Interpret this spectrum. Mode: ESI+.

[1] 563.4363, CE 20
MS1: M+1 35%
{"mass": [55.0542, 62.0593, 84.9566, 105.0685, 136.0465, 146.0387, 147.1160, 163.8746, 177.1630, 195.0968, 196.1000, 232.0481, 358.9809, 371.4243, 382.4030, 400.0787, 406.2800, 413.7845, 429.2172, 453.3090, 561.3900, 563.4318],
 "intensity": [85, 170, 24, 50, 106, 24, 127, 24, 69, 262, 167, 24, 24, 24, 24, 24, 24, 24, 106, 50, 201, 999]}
Fragments with one fitting formula: 62.0593 C2H8NO+, 55.0542 C4H7+. It comes off at 17.9 min.

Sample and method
Source: Homo sapiens
Acquired on: Bruker TIMS tof MS
Run details: material: urine; extract: FASP filtrate; chromatography: Reversed phase; Bruker Intensity Solo 1.8 C18-2 (2.1 × 100 mm 1.8 μm 90 Å); sample source: Urine; factor: Metabolite peak Area
Title: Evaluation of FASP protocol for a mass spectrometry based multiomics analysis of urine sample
